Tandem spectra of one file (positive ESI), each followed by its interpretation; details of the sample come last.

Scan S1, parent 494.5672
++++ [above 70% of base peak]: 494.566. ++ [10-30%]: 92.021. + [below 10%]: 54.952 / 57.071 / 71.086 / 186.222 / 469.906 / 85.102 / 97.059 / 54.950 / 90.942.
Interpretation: By mass alone: 85.102 C6H13+, 71.086 C5H11+, 57.071 C4H9+. RT 890 s.

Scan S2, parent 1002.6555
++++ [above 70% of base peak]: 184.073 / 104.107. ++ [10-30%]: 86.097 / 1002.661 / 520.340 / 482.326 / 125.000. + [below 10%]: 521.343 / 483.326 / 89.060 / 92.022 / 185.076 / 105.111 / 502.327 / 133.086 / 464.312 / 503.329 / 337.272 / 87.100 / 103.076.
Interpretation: By mass alone: 104.107 C5H14NO+, 89.060 C4H9O2+, 86.097 C5H12N+. RT 199 s.

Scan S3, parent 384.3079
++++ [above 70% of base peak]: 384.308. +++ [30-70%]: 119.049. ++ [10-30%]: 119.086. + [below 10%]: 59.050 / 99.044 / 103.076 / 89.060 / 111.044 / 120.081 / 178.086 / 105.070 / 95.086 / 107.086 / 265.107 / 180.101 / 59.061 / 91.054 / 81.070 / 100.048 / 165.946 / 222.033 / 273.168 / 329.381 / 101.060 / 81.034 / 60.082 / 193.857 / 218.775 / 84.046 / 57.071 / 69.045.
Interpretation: Tentative composition C20H43NNaO4+. This ion alone may not settle the call. RT 132 s.

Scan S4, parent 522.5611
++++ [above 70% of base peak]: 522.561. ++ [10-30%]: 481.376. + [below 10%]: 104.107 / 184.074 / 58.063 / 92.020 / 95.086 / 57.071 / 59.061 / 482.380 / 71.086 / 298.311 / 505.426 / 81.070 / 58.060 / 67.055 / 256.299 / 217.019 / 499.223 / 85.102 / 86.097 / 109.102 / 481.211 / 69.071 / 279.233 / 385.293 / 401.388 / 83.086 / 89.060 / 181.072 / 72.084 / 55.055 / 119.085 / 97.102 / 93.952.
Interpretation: By mass alone: 104.107 C5H14NO+, 95.086 C7H11+, 86.097 C5H12N+, 85.102 C6H13+, 81.070 C6H9+, 71.086 C5H11+, 67.055 C5H7+, 57.071 C4H9+. RT 606 s.

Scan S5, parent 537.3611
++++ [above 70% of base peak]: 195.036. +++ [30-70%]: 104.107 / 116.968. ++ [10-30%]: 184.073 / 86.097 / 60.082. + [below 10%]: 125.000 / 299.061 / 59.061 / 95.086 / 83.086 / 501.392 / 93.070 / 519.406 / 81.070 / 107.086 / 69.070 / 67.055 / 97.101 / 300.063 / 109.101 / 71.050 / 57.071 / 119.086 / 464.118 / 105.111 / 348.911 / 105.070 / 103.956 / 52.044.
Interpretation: By mass alone: 104.107 C5H14NO+, 86.097 C5H12N+, 60.082 C3H10N+, 59.061 C2H7N2+. RT 351 s.

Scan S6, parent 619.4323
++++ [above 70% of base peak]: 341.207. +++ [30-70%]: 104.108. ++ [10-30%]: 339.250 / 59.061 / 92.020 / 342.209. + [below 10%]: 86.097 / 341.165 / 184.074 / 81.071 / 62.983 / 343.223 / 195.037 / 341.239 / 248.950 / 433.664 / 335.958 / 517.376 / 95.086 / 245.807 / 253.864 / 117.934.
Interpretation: By mass alone: 104.108 C5H14NO+, 86.097 C5H12N+. RT 610 s.

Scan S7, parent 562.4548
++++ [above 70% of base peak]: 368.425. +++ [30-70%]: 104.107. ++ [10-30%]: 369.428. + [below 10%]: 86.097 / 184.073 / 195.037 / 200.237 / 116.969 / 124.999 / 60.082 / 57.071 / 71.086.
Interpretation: By mass alone: 104.107 C5H14NO+, 86.097 C5H12N+. RT 351 s.

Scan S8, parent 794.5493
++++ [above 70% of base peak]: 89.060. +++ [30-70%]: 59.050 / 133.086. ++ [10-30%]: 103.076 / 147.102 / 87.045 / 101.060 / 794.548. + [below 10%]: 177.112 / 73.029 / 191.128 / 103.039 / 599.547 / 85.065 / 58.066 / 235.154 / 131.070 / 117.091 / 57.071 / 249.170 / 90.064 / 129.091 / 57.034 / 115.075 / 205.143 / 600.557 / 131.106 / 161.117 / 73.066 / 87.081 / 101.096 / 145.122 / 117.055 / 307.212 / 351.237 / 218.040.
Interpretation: By mass alone: 133.086 C6H13O3+, 103.076 C5H11O2+, 103.039 C4H7O3+, 101.060 C5H9O2+, 89.060 C4H9O2+, 87.045 C4H7O2+, 73.029 C3H5O2+. RT 110 s.

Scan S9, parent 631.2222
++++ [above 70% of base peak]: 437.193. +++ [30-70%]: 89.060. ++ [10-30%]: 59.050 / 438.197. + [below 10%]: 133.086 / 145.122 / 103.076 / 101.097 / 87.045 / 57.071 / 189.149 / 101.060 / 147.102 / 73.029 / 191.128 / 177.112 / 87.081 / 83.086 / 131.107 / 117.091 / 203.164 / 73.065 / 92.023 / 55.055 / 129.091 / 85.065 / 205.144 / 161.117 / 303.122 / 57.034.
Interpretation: By mass alone: 133.086 C6H13O3+, 103.076 C5H11O2+, 101.097 C6H13O+, 89.060 C4H9O2+. RT 126 s.

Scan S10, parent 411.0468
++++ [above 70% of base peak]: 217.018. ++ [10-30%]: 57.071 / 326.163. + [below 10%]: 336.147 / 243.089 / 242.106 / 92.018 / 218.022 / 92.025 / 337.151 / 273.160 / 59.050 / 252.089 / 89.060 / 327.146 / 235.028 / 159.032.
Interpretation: Candidate ion formulas, none certain: C11H17N4O9P2+, score 0.43. RT 127 s.

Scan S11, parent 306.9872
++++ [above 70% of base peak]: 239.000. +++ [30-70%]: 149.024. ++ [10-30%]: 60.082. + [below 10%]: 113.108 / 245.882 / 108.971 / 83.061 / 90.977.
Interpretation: By mass alone: 60.082 C3H10N+. RT 1286 s.

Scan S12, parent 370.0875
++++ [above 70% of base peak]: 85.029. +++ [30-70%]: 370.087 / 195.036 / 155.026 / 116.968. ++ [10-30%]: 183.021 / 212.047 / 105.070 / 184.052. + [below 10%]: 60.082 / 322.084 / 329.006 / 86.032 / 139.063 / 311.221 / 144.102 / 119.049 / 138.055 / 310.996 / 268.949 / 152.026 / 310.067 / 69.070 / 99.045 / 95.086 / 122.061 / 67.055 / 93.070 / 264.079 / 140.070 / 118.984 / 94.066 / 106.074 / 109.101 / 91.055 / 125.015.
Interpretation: Assigned ions: 212.047 C10H11ClNO2+, 183.021 C9H8ClO2+, 155.026 C8H8ClO+, 85.029 C4H5O2+. Likely formula C17H20ClNO4S ([M+H]+, ion C17H21ClNO4S+). Likely class: Carboxylic acids and derivatives. RT 135 s.
Chance of each structure for C17H20ClNO4S [M+H]+: COC(=O)C(c1ccccc1Cl)N1CCC(SC)C(=CC(=O)O)C1 (in silico) 17% | not listed 83%

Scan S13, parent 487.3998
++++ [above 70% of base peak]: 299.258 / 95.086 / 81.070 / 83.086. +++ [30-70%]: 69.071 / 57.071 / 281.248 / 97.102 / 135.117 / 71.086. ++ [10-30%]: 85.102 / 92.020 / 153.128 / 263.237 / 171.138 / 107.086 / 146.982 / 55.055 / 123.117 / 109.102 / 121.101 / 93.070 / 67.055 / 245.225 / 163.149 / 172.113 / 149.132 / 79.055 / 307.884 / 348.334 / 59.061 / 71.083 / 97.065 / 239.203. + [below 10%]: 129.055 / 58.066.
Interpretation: Tentative composition C28H55O6+. This scan alone may not settle the call. RT 280 s.
Chance of each structure for C28H54O6 [M+H]+: CCCCCCCCC(O)C(CCCCCCCC(=O)O)OC(=O)CC(C)CCCC(C)(C)O 19% | CCCCCCCCC(OC(=O)CC(C)CCCC(C)(C)O)C(O)CCCCCCCC(=O)O 3% | not listed 78%

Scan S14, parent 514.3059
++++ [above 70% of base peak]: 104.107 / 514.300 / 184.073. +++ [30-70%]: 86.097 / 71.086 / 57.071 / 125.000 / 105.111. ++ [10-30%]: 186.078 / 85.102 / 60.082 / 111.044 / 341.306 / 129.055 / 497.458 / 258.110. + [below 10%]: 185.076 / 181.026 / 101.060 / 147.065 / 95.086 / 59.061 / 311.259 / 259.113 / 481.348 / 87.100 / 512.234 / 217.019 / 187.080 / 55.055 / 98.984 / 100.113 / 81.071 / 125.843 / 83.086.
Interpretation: By mass alone: 129.055 C6H9O3+, 111.044 C6H7O2+, 104.107 C5H14NO+, 101.060 C5H9O2+, 95.086 C7H11+, 86.097 C5H12N+, 85.102 C6H13+, 71.086 C5H11+. RT 263 s.

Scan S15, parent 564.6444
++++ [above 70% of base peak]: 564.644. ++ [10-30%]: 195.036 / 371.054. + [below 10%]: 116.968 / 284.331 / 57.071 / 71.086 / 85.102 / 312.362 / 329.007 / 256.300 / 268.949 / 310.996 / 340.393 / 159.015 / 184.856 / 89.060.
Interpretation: By mass alone: 85.102 C6H13+, 71.086 C5H11+. RT 979 s.

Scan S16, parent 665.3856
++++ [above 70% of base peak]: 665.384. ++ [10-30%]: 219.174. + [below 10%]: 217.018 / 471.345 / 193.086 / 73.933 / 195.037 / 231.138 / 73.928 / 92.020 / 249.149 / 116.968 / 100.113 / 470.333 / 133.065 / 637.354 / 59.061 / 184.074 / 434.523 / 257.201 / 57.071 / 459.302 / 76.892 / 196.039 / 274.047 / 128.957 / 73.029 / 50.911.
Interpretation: [M+Na]+ of C38H58O6S; best candidate, uncertain: Antioxidant 1035, CC(C)(C)c1cc(CCC(=O)OCCSCCOC(=O)CCc2cc(C(C)(C)C)c(O)c(C(C)(C)C)c2)cc(C(C)(C)C)c1O. Likely class: Benzene and substituted derivatives. This ion alone may not settle the call. RT 360 s.

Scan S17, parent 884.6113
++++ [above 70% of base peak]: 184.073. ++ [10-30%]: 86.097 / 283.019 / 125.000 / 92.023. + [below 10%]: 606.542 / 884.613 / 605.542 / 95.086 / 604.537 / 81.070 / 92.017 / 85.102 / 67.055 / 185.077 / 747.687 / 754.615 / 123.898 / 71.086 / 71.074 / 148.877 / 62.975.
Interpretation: By mass alone: 95.086 C7H11+, 86.097 C5H12N+. RT 841 s.

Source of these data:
Organism or sample type: Homo sapiens
Acquired on: Q-Exactive MS
Study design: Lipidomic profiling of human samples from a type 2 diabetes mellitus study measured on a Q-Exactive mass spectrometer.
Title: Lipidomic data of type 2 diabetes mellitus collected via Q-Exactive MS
